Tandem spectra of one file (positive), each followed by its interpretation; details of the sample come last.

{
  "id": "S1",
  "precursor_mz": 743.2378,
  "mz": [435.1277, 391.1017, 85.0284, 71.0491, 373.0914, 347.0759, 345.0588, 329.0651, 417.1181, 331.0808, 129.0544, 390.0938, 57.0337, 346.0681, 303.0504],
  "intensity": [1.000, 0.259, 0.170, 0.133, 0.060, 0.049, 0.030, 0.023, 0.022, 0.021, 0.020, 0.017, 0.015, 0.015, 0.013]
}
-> [M+H]+ of C33H42O19; a weak lead is Troxerutin, CC1OC(OCC2OC(Oc3c(-c4ccc(OCCO)c(OCCO)c4)oc4cc(OCCO)cc(O)c4c3=O)C(O)C(O)C2O)C(O)C(O)C1O or something close to it. (p = 0.60).
Structure candidates for C33H42O19 [M+H]+, most likely first: Troxerutin, CC1OC(OCC2OC(Oc3c(-c4ccc(OCCO)c(OCCO)c4)oc4cc(OCCO)cc(O)c4c3=O)C(O)C(O)C2O)C(O)C(O)C1O, p=60% | CC1OC(OCC2OC(Oc3c(-c4ccc(OCCO)c(O)c4)oc4cc(OCCO)cc(OCCO)c4c3=O)C(O)C(O)C2O)C(O)C(O)C1O, p=18% | CC1OC(OCC2OC(Oc3c(-c4ccc(O)c(OCCO)c4)oc4cc(OCCO)cc(OCCO)c4c3=O)C(O)C(O)C2O)C(O)C(O)C1O, p=4% | CC1OC(OCC2OC(Oc3c(-c4ccc(OCCO)c(OCCO)c4)oc4cc(O)cc(OCCO)c4c3=O)C(O)C(O)C2O)C(O)C(O)C1O, p=3% | not listed, p=15%
Peak assignments: m/z 71.0491 C4H7O+ | m/z 85.0284 C4H5O2+ | m/z 347.0759 C17H15O8+ | m/z 373.0914 C19H17O8+ | m/z 391.1017 C19H19O9+ | m/z 435.1277 C21H23O10+

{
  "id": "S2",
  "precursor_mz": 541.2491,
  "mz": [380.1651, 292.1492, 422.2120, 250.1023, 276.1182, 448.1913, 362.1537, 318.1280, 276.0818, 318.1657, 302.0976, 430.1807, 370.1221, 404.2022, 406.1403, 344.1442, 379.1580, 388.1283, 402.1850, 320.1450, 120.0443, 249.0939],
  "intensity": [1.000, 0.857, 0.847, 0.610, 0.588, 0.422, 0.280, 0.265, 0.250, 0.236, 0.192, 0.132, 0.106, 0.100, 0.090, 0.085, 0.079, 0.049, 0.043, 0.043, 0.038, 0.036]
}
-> Likely atorvastatin lactone, CC(C)c1c(C(=O)Nc2ccccc2)c(-c2ccccc2)c(-c2ccc(F)cc2)n1CCC1CC(O)CC(=O)O1 (C33H33FN2O4, [M+H]+). (p = 0.74).
Structure candidates for C33H33FN2O4 [M+H]+, most likely first: atorvastatin lactone, CC(C)c1c(C(=O)Nc2ccccc2)c(-c2ccccc2)c(-c2ccc(F)cc2)n1CCC1CC(O)CC(=O)O1, p=74% | CC(C)c1c(C(=O)Nc2ccccc2)c(-c2ccccc2)c(-c2ccc(F)cc2)n1CCC(O)CC=CC(=O)O, p=9% | not listed, p=17%
Peak assignments: m/z 250.1023 C17H13FN+ | m/z 276.0818 C18H11FNO+ | m/z 276.1182 C19H15FN+ | m/z 292.1492 C20H19FN+ | m/z 302.0976 C20H13FNO+ | m/z 318.1657 C22H21FN+ | m/z 320.1450 C21H19FNO+ | m/z 362.1537 C26H20NO+ | m/z 402.1850 C29H24NO+ | m/z 404.2022 C26H27FNO2+

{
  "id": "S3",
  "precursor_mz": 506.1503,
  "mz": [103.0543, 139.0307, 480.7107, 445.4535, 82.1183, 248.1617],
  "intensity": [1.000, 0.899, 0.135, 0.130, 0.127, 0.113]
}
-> Tentatively COC(=O)CCSCc1ccc(-c2onc(C)c2NC(=O)OC(C)c2ccccc2Cl)cc1 (C24H25ClN2O5S, [M+NH4]+). (p = 0.65).
Structure candidates for C24H25ClN2O5S [M+NH4]+, most likely first: COC(=O)CCSCc1ccc(-c2onc(C)c2NC(=O)OC(C)c2ccccc2Cl)cc1, p=65% | not listed, p=35%
Peak assignments: m/z 103.0543 C8H7+ | m/z 139.0307 C8H8Cl+

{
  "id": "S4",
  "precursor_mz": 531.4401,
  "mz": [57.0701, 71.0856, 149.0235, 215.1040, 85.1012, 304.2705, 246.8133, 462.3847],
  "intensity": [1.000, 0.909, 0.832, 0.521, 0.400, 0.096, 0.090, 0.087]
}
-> Best ion formula, uncertain: C34H59O4+. (p = 0.81).
Peak assignments: m/z 57.0701 C4H9+ | m/z 71.0856 C5H11+ | m/z 85.1012 C6H13+ | m/z 149.0235 C8H5O3+
